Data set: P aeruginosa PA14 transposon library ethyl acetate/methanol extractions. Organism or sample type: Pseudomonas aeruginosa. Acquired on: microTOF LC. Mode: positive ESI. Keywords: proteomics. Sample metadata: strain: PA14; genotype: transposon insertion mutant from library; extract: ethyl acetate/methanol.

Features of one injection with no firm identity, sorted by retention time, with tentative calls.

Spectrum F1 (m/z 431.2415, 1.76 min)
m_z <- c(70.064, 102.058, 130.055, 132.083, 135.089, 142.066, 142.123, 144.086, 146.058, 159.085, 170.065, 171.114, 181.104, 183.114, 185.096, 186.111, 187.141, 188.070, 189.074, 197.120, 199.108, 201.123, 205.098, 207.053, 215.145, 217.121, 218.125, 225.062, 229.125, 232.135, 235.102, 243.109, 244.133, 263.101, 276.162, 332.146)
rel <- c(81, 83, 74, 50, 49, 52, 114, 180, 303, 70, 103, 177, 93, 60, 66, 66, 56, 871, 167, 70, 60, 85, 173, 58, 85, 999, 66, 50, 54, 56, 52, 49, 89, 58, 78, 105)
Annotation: Best ion formula, uncertain: C20H35N2O8+. The call may need more than this one scan. Estimated probability 0.58.

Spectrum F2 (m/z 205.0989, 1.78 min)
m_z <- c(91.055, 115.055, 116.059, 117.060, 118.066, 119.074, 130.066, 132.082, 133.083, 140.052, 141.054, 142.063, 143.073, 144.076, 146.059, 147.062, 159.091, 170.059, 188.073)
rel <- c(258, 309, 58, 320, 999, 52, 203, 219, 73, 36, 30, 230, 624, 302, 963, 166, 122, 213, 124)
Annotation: Mass differences fit NH3 to 188.073, C2H5NO2 to 130.066. [M+H]+ of C11H12N2O2, probably Tryptophan, NC(Cc1c[nH]c2ccccc12)C(=O)O. Likely class: Indoles and derivatives. Estimated probability 0.71.
Structure candidates for C11H12N2O2 [M+H]+, most likely first: Tryptophan, NC(Cc1c[nH]c2ccccc12)C(=O)O (0.71) | other (0.29)

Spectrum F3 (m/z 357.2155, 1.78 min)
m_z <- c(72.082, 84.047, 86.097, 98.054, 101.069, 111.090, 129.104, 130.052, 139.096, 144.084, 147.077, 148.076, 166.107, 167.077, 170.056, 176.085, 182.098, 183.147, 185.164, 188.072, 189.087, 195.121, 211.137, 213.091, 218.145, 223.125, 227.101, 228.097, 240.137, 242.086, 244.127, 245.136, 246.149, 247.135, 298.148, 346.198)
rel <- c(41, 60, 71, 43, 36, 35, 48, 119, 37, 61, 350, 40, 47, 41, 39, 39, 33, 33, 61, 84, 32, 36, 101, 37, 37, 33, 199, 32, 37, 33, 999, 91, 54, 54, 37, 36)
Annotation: Tentatively Ile-Pro-Gln, CCC(C)C(N)C(=O)N1CCCC1C(=O)NC(CCC(N)=O)C(=O)O or a related isomer (C16H28N4O5, [M+H]+). Estimated probability 0.52.
Structure candidates for C16H28N4O5 [M+H]+, most likely first: Ile-Pro-Gln, CCC(C)C(N)C(=O)N1CCCC1C(=O)NC(CCC(N)=O)C(=O)O (0.38) | Leu-Pro-Gln, CC(C)CC(N)C(=O)N1CCCC1C(=O)NC(CCC(N)=O)C(=O)O (0.20) | other (0.42)

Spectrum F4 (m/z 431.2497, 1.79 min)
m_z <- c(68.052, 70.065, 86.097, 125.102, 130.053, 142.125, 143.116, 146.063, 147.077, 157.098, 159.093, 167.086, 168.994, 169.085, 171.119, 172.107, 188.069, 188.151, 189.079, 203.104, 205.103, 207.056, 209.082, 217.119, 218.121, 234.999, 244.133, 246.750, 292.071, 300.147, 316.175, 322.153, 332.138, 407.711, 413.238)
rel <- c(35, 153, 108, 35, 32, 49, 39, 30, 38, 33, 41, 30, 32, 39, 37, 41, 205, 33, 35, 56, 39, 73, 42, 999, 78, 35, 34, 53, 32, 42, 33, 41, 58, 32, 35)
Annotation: Ion C19H35N4O7+, likely [M+H]+ of C19H34N4O7; structure open. Likely class: Polypeptides. This scan alone may not settle the call. Estimated probability 0.87.

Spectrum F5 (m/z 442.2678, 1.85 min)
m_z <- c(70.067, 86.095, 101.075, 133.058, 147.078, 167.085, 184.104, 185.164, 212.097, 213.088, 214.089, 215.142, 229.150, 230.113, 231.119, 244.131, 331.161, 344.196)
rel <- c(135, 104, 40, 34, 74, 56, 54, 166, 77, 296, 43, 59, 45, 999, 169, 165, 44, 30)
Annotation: Ion C20H36N5O6+, likely [M+H]+ of C20H35N5O6; structure open. Estimated probability 0.83.
Structure candidates for C20H35N5O6 [M+H]+, most likely first: CCC(C)C(N)C(=O)NC(C(=O)N1CCCC1C(=O)NC(CC(N)=O)C(=O)O)C(C)C (in silico) (0.06) | CC(C)CC(N)C(=O)NC(C(=O)N1CCCC1C(=O)NC(CC(N)=O)C(=O)O)C(C)C (in silico) (0.04) | other (0.90)

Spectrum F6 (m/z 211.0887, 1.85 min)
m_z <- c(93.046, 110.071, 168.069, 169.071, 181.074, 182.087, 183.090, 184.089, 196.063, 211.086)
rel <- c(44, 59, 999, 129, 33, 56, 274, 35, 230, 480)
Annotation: [M+H]+ of C13H10N2O, probably Pyocyanin, C[n+]1c2ccccc2nc2c([O-])cccc21. Likely class: Diazanaphthalenes. Estimated probability 0.87.
Structure candidates for C13H10N2O [M+H]+, most likely first: Pyocyanin, C[n+]1c2ccccc2nc2c([O-])cccc21 (0.87) | other (0.13)

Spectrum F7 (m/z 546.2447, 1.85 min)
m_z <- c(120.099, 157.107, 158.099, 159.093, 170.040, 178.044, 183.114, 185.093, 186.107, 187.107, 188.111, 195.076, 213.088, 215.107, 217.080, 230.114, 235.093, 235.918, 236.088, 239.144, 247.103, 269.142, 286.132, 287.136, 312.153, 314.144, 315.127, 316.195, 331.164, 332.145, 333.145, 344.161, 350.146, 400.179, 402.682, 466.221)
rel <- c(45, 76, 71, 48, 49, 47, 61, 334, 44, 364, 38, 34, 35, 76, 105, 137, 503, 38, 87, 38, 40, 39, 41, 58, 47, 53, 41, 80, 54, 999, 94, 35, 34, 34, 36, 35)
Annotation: Ion C22H36N5O11+, likely [M+H]+ of C22H35N5O11; structure open. Likely class: Polypeptides. This scan alone may not settle the call. Estimated probability 0.84.
Structure candidates for C22H35N5O11 [M+H]+, most likely first: CC(C)C(NC(=O)C(N)CC(=O)O)C(=O)N1CCCC1C(=O)NC(CO)C(=O)NC(CCC(=O)O)C(=O)O (in silico) (0.09) | CC(C)C(N)C(=O)NC(CC(=O)O)C(=O)N1CCCC1C(=O)NC(CO)C(=O)NC(CCC(=O)O)C(=O)O (in silico) (0.03) | other (0.88)

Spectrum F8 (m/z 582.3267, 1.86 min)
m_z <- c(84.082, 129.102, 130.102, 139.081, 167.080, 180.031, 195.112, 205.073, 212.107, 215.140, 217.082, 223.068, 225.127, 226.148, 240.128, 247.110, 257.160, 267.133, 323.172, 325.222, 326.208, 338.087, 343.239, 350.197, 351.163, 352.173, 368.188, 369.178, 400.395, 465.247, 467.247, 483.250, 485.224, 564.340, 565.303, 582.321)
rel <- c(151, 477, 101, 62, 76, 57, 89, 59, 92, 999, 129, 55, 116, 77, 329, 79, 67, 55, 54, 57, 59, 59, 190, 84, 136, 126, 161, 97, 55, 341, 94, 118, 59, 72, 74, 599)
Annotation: Ion C26H44N7O8+, likely [M+H]+ of C26H43N7O8; structure open. Likely class: Polypeptides. This scan alone may not settle the call. Estimated probability 0.91.

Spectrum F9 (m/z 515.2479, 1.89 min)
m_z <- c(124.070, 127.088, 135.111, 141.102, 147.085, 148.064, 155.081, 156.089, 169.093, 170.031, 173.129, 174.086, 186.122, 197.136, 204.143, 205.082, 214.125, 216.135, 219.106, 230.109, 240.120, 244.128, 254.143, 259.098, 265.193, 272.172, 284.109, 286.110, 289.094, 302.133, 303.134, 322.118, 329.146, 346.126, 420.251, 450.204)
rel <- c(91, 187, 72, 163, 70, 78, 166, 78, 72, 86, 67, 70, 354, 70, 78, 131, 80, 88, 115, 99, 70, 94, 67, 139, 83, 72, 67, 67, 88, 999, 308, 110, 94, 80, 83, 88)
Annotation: Ion C21H35N6O9+, likely [M+H]+ of C21H34N6O9; structure open. Likely class: Carboxylic acids and derivatives. This scan alone may not settle the call. Estimated probability 0.93.
Structure candidates for C21H34N6O9 [M+H]+, most likely first: CC(C)C(NC(=O)C(N)CC(N)=O)C(=O)N1CCCC1C(=O)NCC(=O)NC(CCC(=O)O)C(=O)O (in silico) (0.19) | other (0.81)

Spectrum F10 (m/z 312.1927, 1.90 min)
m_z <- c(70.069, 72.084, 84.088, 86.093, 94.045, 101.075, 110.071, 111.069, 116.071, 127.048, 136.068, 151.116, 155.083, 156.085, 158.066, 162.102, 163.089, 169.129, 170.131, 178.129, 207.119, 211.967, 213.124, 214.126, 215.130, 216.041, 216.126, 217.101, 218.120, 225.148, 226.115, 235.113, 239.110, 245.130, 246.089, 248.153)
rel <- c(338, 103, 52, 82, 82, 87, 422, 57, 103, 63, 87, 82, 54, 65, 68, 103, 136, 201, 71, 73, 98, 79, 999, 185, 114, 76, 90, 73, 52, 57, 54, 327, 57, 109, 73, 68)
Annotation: Tentatively Val-pro-pro, CC(C)C(N)C(=O)N1CCCC1C(=O)N1CCCC1C(=O)O or a related isomer (C15H25N3O4, [M+H]+). Estimated probability 0.57.
Structure candidates for C15H25N3O4 [M+H]+, most likely first: Val-pro-pro, CC(C)C(N)C(=O)N1CCCC1C(=O)N1CCCC1C(=O)O (0.57) | other (0.43)

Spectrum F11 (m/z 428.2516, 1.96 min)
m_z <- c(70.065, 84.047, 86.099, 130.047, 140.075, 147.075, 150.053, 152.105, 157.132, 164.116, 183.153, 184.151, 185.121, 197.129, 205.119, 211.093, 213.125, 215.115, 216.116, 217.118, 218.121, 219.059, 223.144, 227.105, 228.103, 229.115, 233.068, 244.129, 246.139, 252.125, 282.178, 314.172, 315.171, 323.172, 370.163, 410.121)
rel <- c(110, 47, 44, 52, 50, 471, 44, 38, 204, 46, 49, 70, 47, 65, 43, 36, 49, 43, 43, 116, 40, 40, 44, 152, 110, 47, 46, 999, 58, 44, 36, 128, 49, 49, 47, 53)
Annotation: Ion C19H34N5O6+, likely [M+H]+ of C19H33N5O6; structure open. Likely class: Polypeptides. This scan alone may not settle the call. Estimated probability 0.90.
Structure candidates for C19H33N5O6 [M+H]+, most likely first: CCC(C)C(NC(=O)C(C)N)C(=O)N1CCCC1C(=O)NC(CCC(N)=O)C(=O)O (in silico) (0.11) | CC(C)CC(NC(=O)C(C)N)C(=O)N1CCCC1C(=O)NC(CCC(N)=O)C(=O)O (in silico) (0.07) | other (0.82)

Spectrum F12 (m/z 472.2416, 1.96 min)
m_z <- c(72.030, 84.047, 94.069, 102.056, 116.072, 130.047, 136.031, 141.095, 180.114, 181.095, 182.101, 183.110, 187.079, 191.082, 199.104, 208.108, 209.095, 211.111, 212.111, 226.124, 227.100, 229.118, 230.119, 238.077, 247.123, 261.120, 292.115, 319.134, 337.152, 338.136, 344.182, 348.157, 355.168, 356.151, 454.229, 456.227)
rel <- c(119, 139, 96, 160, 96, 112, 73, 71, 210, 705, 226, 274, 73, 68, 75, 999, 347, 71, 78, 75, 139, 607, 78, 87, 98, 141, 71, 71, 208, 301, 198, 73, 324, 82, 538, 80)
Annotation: Mass differences fit H2O to 454.229. Assigned ions: 454.229 C20H32N5O7+, 229.118 C10H17N2O4+, 208.108 C10H14N3O2+. Best ion formula, uncertain: C20H34N5O8+. Estimated probability 0.72.
Structure candidates for C20H33N5O8 [M+H]+, most likely first: CC(C)C(NC(=O)C(CCC(=O)O)NC(=O)C1CCCN1C(=O)C(N)CCC(N)=O)C(=O)O (in silico) (0.13) | CC(C)C(NC(=O)C(CCC(=O)O)NC(=O)C(CCC(N)=O)NC(=O)C1CCCN1)C(=O)O (in silico) (0.03) | other (0.84)

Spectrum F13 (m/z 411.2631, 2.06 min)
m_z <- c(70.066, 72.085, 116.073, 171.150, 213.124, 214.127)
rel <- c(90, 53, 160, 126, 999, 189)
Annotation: Tentatively CC(C)C(N)C(=O)NC(C(=O)N1CCCC1C(=O)N1CCCC1C(=O)O)C(C)C or a related isomer (C20H34N4O5, [M+H]+). This scan alone may not settle the call. Estimated probability 0.64.
Structure candidates for C20H34N4O5 [M+H]+, most likely first: CC(C)C(N)C(=O)NC(C(=O)N1CCCC1C(=O)N1CCCC1C(=O)O)C(C)C (0.64) | other (0.36)

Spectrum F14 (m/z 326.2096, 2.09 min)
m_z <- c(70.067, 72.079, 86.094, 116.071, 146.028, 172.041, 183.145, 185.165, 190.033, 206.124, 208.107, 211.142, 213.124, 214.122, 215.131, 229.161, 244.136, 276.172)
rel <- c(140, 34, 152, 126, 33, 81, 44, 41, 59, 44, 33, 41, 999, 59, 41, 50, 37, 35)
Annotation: Tentatively Ile-Pro-Pro, CCC(C)C(N)C(=O)N1CCCC1C(=O)N1CCCC1C(=O)O or a related isomer (C16H27N3O4, [M+H]+). Estimated probability 0.51.
Structure candidates for C16H27N3O4 [M+H]+, most likely first: Ile-Pro-Pro, CCC(C)C(N)C(=O)N1CCCC1C(=O)N1CCCC1C(=O)O (0.32) | Leu-Pro-Pro, CC(C)CC(N)C(=O)N1CCCC1C(=O)N1CCCC1C(=O)O (0.26) | other (0.42)

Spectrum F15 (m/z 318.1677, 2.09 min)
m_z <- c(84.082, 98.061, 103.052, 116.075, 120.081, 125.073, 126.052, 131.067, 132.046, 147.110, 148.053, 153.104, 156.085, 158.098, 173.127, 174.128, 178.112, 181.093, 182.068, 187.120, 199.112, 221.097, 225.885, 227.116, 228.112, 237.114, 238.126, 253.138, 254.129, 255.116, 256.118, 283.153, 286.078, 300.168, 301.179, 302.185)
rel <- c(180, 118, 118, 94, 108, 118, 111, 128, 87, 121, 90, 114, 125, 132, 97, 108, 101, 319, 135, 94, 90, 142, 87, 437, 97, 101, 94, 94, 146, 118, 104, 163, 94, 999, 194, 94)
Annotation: Best ion formula, uncertain: C18H24NO4+. This scan alone may not settle the call. Some main peaks are unassigned, so the spectrum may be mixed.
